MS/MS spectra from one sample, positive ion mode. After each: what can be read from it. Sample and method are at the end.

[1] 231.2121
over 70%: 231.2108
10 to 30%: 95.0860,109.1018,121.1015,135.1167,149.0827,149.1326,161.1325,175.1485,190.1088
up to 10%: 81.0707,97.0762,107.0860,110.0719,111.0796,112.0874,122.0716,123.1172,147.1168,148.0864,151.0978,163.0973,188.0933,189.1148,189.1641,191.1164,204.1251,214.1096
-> Best ion formula, uncertain: C17H27+. tR 88.0 min.
Peak formulas, by exact mass: m/z 81.0707 C6H9+ | m/z 95.0860 C7H11+ | m/z 107.0860 C8H11+ | m/z 109.1018 C8H13+ | m/z 121.1015 C9H13+ | m/z 123.1172 C9H15+ | m/z 135.1167 C10H15+ loss of C7H12 | m/z 147.1168 C11H15+ loss of C6H12 | m/z 149.1326 C11H17+ loss of C6H10 | m/z 161.1325 C12H17+ loss of C5H10 | m/z 175.1485 C13H19+ loss of C4H8 | m/z 189.1641 C14H21+ loss of C3H6 | m/z 231.2108 precursor

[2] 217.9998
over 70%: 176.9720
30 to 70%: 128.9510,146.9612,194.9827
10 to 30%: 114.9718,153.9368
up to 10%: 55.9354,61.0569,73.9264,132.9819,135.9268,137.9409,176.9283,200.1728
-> Reads as inorganic or metal-containing ion. tR 89.1 min.

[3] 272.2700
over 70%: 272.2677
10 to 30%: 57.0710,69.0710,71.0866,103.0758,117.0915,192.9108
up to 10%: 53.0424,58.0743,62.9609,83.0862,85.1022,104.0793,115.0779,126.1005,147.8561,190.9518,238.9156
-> Small ions: 85.1022 C6H13+, 83.0862 C6H11+, 71.0866 C5H11+. tR 89.8 min.

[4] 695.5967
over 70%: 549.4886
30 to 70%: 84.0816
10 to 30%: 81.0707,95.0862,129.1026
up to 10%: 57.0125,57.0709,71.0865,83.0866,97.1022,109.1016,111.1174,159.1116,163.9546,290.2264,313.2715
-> Small ions: 111.1174 C8H15+, 109.1016 C8H13+, 97.1022 C7H13+, 95.0862 C7H11+, 84.0816 C5H10N+, 83.0866 C6H11+, 81.0707 C6H9+. Tentative formulas, best first: C41H79N2O6+, score 0.47. tR 88.1 min.

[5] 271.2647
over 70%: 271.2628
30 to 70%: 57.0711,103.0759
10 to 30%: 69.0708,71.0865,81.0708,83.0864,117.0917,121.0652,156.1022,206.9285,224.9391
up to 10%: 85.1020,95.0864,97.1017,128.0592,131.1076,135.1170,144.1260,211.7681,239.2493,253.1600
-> Small ions: 131.1076 C7H15O2+, 117.0917 C6H13O2+, 103.0759 C5H11O2+, 97.1017 C7H13+, 85.1020 C6H13+, 83.0864 C6H11+, 71.0865 C5H11+, 69.0708 C5H9+. tR 88.4 min.

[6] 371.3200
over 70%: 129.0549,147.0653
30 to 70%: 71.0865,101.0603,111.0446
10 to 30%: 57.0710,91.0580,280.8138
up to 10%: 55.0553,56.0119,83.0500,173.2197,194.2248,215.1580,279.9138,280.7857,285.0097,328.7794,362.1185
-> Small ions: 111.0446 C6H7O2+, 101.0603 C5H9O2+, 71.0865 C5H11+. tR 89.5 min.

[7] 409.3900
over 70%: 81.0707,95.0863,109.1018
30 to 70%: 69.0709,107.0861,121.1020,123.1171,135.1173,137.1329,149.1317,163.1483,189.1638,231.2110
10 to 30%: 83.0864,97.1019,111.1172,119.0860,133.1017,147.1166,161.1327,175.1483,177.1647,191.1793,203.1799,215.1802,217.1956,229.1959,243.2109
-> Small ions: 137.1329 C10H17+, 135.1173 C10H15+, 133.1017 C10H13+, 123.1171 C9H15+, 121.1020 C9H13+, 119.0860 C9H11+, 111.1172 C8H15+, 109.1018 C8H13+, 107.0861 C8H11+, 97.1019 C7H13+, 95.0863 C7H11+, 83.0864 C6H11+, 81.0707 C6H9+, 69.0709 C5H9+. tR 87.7 min.

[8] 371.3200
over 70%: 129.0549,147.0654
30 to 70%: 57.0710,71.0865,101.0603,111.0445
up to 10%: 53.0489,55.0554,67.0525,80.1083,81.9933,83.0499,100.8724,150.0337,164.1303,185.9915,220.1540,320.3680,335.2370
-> Small ions: 111.0445 C6H7O2+, 101.0603 C5H9O2+, 71.0865 C5H11+. tR 88.5 min.

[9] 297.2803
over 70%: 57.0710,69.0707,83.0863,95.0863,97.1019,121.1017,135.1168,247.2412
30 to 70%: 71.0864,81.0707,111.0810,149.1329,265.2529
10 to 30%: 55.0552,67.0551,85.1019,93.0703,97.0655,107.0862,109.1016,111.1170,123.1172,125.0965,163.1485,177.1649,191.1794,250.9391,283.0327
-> Composition C19H37O2+; not identified further. Likely class: Fatty Acyls. tR 89.9 min.
Peak formulas, by exact mass: m/z 55.0552 C4H7+ | m/z 57.0710 C4H9+ | m/z 67.0551 C5H7+ | m/z 69.0707 C5H9+ | m/z 71.0864 C5H11+ | m/z 81.0707 C6H9+ | m/z 83.0863 C6H11+ | m/z 85.1019 C6H13+ | m/z 93.0703 C7H9+ | m/z 95.0863 C7H11+ | m/z 97.0655 C6H9O+ | m/z 97.1019 C7H13+ | m/z 107.0862 C8H11+ | m/z 109.1016 C8H13+ | m/z 111.0810 C7H11O+ | m/z 111.1170 C8H15+ | m/z 121.1017 C9H13+ | m/z 123.1172 C9H15+ | m/z 125.0965 C8H13O+ | m/z 135.1168 C10H15+ | m/z 149.1329 C11H17+ | m/z 163.1485 C12H19+

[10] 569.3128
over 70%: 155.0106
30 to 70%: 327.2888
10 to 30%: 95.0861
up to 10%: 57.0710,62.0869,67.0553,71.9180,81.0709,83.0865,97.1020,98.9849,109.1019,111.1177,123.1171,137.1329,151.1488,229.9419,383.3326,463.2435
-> A weak lead: LPI 17:0, C26H51O12P, [M+H-H2O]+. tR 88.4 min.
Peak formulas, by exact mass: m/z 57.0710 C4H9+ | m/z 81.0709 C6H9+ | m/z 83.0865 C6H11+ | m/z 95.0861 C7H11+ | m/z 97.1020 C7H13+ | m/z 98.9849 H4O4P+ | m/z 109.1019 C8H13+ | m/z 111.1177 C8H15+ | m/z 123.1171 C9H15+ | m/z 155.0106 C3H8O5P+

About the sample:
Sample origin: Streptomyces coelicolor
Mass spectrometer: Diones UltiMate 3000
Preparation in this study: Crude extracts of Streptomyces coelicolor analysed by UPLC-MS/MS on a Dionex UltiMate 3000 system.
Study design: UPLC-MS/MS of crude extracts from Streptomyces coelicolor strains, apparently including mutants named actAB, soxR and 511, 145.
Study: Streptomyces data August 2019
Keywords: Streptomyces
Repository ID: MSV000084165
